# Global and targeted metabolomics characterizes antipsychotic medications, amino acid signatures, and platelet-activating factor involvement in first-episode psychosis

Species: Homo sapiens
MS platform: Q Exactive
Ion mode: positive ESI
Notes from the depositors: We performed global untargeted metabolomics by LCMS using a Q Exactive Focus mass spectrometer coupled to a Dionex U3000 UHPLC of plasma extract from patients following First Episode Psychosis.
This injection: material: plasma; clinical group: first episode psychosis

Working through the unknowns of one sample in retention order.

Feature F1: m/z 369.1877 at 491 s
369.188 100 C17H30NaO7+ (precursor)
123.042 37 C5H8NaO2+
181.084 21 C8H14NaO3+ (loss of C9H16O4)
255.119 6 C11H20NaO5+ (loss of C6H10O2)
183.063 5 C7H12NaO4+ (loss of C10H18O3)
54.940 4
-> C17H30NaO7+; most likely C17H30O7 as [M+Na]+. No structure assigned. A better scan would help confirm this.

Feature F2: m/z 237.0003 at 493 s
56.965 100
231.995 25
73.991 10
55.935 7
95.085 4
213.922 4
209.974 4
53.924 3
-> Reads as inorganic or metal-containing ion.

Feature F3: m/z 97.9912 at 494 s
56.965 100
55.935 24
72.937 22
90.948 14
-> Reads as inorganic or metal-containing ion.

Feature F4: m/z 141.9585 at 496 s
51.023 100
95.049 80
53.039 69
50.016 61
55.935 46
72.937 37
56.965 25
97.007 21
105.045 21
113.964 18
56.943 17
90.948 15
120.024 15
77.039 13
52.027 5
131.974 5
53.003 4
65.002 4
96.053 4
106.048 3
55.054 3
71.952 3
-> Probably not a sample metabolite as such: iron adduct ion, FeC3H4NO2+.

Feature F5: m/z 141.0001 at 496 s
95.049 100
51.023 87 C4H3+ (loss of C2H2O2S)
50.015 61 C4H2+•
53.039 56 C4H5+ (loss of C2O2S)
55.935 31
72.937 30
105.045 19
56.942 16
77.039 15 C6H5+ (loss of O2S)
90.948 14
113.964 6
65.003 6 C4HO+ (loss of C2H4OS)
91.923 6
53.002 6 C3HO+ (loss of C3H4OS)
131.974 4
57.935 4
-> Ion formula C6H5O2S+; adduct and structure open. Likely class: Benzene and substituted derivatives.

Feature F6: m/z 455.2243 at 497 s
455.224 100 C21H36NaO9+ (precursor)
123.042 21 C5H8NaO2+
209.078 17 C9H14NaO4+
181.084 12 C8H14NaO3+
323.146 10 C15H24NaO6+ (loss of C6H12O3)
183.063 9 C7H12NaO4+
137.057 5 C6H10NaO2+
56.965 4
95.047 4 C4H8NaO+
91.923 3
147.081 3 C10H11O+
307.369 2
433.820 2
65.027 2
79.985 2
-> Best ion formula, uncertain: C21H36NaO9+.

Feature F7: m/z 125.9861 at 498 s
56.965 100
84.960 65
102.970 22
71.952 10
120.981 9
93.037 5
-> Reads as inorganic or metal-containing ion.

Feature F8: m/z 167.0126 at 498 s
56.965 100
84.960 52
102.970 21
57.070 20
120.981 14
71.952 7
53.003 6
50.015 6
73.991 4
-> Reads as inorganic or metal-containing ion.

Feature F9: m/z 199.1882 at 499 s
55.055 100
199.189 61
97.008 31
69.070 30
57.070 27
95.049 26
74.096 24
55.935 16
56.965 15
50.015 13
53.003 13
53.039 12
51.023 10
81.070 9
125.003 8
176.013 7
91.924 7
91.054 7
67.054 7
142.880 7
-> C12H24NO+; most likely C12H23NO as [M+H]+. No structure assigned. The selected precursor is its M+1 isotope peak.

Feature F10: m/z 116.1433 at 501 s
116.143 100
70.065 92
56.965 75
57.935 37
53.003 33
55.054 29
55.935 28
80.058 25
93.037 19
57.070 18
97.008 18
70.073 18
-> Mass differences fit C3H9N to 57.070. Small ions: 57.070 C4H9+.

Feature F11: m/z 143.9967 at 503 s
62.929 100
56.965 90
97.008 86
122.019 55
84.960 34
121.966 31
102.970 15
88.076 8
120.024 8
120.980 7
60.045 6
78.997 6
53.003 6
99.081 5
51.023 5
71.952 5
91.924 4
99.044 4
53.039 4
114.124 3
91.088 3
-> Reads as inorganic or metal-containing ion. A better scan would help confirm this.

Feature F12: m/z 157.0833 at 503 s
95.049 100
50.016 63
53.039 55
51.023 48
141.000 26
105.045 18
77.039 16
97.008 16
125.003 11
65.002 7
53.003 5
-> Best ion formula, uncertain: C6H14NaO3+. This spectrum alone may not be enough to confirm it.

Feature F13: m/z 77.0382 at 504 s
51.023 100 C4H3+ (loss of C2H2)
50.016 48 C4H2+•
55.935 12
72.937 11
53.039 10
77.039 9 C6H5+ (precursor)
53.003 8
-> Best ion formula, uncertain: C6H5+.
Possible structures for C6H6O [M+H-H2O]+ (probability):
  Phenol, Oc1ccccc1 (0.40)
  something else (0.60)

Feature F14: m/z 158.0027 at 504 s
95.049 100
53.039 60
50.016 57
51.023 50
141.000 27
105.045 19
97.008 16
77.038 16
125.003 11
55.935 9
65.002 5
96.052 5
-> Small ions: 51.023 C4H3+.

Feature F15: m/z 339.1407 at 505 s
209.078 100 C9H14NaO4+ (loss of C6H10O3)
137.057 73 C6H10NaO2+
56.965 33
84.960 26
339.140 11 C15H24NaO7+ (precursor)
123.042 10 C5H8NaO2+
121.062 9 C6H10NaO+
265.106 8
164.877 6
-> C15H24NaO7+; most likely C15H24O7 as [M+Na]+. No structure assigned.

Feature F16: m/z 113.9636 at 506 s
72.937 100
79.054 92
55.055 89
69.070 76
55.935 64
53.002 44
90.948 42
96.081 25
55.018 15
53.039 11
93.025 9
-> Probably not a sample metabolite as such: iron adduct ion, FeC2H4NO+.

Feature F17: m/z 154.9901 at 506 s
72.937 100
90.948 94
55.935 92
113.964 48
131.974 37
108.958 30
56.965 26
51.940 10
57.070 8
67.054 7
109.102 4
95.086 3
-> Reads as inorganic or metal-containing ion.

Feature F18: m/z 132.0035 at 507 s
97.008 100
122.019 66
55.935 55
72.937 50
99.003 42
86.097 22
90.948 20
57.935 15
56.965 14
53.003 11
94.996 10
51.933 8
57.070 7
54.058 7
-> Reads as inorganic or metal-containing ion. A better scan would help confirm this.

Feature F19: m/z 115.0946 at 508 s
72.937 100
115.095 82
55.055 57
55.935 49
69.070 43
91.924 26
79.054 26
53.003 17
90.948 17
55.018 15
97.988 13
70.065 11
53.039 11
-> Ion formula C6H12NO+; adduct and structure open. The selected precursor is its M+1 isotope peak.

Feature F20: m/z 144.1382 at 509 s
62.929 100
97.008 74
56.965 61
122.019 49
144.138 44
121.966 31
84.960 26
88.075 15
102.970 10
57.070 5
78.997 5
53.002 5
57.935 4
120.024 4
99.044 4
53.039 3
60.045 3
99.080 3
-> C8H18NO+; most likely C8H17NO as [M+H]+. No structure assigned. Much of the strong signal is not assigned to this ion.

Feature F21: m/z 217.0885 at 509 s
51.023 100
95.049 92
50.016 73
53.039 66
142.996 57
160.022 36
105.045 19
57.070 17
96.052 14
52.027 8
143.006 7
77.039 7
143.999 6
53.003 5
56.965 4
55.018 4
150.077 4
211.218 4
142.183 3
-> Candidate ion formulas, none certain: C10H17O3S+ (score 0.55, explains 56%). If C10H17O3S+: main product ions: 95.049 C6H7O+, 77.039 C6H5+, 57.070 C4H9+, 55.018 C3H3O+, 53.039 C4H5+, 53.003 C3HO+, 51.023 C4H3+.

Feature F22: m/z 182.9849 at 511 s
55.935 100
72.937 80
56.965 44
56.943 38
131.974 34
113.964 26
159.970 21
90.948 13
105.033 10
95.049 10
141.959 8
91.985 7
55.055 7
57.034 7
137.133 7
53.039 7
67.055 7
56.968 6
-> Reads as inorganic or metal-containing ion.
